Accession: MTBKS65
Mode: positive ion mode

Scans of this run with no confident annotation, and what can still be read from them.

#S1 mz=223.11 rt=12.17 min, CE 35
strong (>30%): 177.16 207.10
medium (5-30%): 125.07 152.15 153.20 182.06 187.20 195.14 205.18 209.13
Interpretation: Ion formula probably C11H15N2O3+. This spectrum alone may not be enough to confirm it.

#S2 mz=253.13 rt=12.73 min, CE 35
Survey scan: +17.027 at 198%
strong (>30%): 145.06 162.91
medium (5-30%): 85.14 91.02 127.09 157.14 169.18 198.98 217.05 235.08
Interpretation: Ion formula probably C10H21O7+. This spectrum alone may not be enough to confirm it.

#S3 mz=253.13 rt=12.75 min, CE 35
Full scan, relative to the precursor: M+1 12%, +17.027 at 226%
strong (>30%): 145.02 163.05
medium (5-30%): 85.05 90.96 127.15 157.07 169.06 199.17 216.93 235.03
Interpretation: Ion formula probably C10H21O7+. This spectrum alone may not be enough to confirm it.

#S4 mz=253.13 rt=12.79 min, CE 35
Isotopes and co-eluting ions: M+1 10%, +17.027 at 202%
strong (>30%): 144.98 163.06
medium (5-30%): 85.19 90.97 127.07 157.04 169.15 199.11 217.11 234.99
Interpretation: Ion formula probably C10H21O7+. This spectrum alone may not be enough to confirm it.

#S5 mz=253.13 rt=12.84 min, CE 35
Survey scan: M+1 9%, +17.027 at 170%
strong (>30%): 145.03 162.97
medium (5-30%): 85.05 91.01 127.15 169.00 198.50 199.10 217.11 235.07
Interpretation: Ion formula probably C10H21O7+. This spectrum alone may not be enough to confirm it.

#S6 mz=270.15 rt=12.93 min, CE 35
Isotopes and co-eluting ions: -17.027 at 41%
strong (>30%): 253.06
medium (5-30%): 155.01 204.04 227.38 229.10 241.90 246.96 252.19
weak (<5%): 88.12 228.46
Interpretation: Ion formula probably C10H24NO7+. This spectrum alone may not be enough to confirm it.

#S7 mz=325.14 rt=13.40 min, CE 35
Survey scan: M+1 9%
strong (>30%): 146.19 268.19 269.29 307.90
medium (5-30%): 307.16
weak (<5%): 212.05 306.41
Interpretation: Ion formula probably C15H21N2O6+. This spectrum alone may not be enough to confirm it.

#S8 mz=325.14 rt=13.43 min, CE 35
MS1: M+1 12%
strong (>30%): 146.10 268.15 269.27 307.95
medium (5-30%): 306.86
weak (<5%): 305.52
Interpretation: Ion formula probably C15H21N2O6+. This spectrum alone may not be enough to confirm it.

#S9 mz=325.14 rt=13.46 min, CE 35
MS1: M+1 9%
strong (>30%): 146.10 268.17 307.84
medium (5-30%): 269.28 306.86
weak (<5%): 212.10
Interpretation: Ion formula probably C15H21N2O6+. This spectrum alone may not be enough to confirm it.

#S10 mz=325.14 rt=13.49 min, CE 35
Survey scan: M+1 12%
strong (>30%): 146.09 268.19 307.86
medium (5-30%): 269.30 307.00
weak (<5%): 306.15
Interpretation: Ion formula probably C15H21N2O6+. This spectrum alone may not be enough to confirm it.

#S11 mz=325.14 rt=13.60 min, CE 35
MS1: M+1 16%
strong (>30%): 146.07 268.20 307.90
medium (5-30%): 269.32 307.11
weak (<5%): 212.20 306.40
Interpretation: Ion formula probably C15H21N2O6+. This spectrum alone may not be enough to confirm it.

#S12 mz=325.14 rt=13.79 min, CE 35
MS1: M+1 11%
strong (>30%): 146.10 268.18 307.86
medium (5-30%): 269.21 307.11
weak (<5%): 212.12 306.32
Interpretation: Ion formula probably C15H21N2O6+. This spectrum alone may not be enough to confirm it.

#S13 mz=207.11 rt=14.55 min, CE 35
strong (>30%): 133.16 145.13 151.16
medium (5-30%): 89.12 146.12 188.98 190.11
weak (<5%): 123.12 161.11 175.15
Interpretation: Ion formula probably C11H15N2O2+. This spectrum alone may not be enough to confirm it.

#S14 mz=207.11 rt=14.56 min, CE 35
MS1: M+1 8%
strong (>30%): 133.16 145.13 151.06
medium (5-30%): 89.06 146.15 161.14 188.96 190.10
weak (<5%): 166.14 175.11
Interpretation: Ion formula probably C11H15N2O2+. This spectrum alone may not be enough to confirm it.

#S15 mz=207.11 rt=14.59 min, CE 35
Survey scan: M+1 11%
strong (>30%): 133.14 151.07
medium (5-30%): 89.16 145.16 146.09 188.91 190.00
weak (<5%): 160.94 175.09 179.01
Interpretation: Ion formula probably C11H15N2O2+. This spectrum alone may not be enough to confirm it.

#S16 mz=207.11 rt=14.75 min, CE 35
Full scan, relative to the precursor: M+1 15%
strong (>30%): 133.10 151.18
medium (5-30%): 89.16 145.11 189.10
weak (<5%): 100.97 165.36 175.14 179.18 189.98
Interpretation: Ion formula probably C11H15N2O2+. This spectrum alone may not be enough to confirm it.

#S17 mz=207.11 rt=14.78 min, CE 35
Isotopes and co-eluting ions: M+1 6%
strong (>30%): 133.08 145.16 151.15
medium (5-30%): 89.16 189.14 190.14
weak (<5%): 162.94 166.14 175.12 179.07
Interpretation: Ion formula probably C11H15N2O2+. This spectrum alone may not be enough to confirm it.

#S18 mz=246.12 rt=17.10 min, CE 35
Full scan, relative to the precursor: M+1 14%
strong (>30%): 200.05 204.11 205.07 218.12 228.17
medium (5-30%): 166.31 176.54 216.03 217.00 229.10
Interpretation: Ion formula probably C13H16N3O2+. This spectrum alone may not be enough to confirm it.

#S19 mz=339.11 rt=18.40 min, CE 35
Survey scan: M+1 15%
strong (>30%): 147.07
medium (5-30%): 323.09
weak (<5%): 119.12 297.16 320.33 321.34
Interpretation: Ion formula probably C16H19O8+. This spectrum alone may not be enough to confirm it.

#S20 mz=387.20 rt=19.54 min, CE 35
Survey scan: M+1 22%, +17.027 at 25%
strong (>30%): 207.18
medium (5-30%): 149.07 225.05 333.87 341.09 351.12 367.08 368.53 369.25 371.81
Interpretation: Ion formula probably C19H31O8+. This spectrum alone may not be enough to confirm it.

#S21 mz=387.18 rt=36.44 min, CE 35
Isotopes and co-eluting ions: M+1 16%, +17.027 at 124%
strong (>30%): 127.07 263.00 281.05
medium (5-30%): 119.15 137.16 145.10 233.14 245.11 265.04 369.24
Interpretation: Ion formula probably C22H27O6+. This spectrum alone may not be enough to confirm it.

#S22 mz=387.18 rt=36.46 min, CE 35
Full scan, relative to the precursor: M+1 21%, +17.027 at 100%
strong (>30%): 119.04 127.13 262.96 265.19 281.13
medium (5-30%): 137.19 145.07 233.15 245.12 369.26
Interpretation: Ion formula probably C22H27O6+. This spectrum alone may not be enough to confirm it.

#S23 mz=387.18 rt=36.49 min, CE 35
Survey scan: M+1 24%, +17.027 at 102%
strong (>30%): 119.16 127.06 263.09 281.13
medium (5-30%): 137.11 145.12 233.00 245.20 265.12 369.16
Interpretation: Ion formula probably C22H27O6+. This spectrum alone may not be enough to confirm it.

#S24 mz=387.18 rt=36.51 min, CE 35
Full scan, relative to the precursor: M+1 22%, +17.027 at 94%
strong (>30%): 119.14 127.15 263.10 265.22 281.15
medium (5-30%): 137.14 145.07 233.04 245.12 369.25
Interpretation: Ion formula probably C22H27O6+. This spectrum alone may not be enough to confirm it.

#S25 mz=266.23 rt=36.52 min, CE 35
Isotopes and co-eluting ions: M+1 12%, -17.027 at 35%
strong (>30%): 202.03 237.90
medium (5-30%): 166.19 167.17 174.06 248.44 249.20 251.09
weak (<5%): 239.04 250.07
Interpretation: Ion formula probably C13H32NO4+. This spectrum alone may not be enough to confirm it.

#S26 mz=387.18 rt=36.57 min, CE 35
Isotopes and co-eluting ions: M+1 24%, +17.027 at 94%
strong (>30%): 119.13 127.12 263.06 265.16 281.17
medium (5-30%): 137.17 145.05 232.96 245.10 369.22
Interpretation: Ion formula probably C22H27O6+. This spectrum alone may not be enough to confirm it.

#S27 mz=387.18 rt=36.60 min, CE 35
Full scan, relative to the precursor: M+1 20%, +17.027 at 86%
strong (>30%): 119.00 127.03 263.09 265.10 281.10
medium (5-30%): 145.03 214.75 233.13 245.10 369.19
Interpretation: Ion formula probably C22H27O6+. This spectrum alone may not be enough to confirm it.

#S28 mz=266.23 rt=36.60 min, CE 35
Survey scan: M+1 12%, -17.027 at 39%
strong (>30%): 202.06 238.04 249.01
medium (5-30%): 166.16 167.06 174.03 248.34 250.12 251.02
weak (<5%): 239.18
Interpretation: Ion formula probably C13H32NO4+. This spectrum alone may not be enough to confirm it.

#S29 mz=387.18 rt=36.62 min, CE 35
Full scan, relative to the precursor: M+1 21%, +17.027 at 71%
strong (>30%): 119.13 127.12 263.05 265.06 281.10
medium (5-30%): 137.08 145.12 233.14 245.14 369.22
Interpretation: Ion formula probably C22H27O6+. This spectrum alone may not be enough to confirm it.

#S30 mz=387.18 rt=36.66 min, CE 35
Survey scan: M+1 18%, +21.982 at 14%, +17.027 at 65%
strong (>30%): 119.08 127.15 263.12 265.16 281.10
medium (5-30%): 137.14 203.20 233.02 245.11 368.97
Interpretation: Ion formula probably C22H27O6+. This spectrum alone may not be enough to confirm it.

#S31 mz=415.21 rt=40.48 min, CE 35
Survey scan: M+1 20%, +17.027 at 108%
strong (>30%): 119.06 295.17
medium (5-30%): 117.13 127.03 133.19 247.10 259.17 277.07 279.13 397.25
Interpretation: Ion formula probably C24H31O6+. This spectrum alone may not be enough to confirm it.

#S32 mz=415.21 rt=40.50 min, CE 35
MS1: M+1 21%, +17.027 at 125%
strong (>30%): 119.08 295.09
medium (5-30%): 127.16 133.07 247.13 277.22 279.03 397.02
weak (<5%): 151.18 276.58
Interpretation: Ion formula probably C24H31O6+. This spectrum alone may not be enough to confirm it.

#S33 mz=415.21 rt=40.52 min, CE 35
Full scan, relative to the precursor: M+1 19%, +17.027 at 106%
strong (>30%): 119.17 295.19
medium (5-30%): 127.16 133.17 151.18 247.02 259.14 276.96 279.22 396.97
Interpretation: Ion formula probably C24H31O6+. This spectrum alone may not be enough to confirm it.

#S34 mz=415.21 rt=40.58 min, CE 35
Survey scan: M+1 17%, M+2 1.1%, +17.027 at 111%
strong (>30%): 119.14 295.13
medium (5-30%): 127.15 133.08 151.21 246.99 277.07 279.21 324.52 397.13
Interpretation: Ion formula probably C24H31O6+. This spectrum alone may not be enough to confirm it.
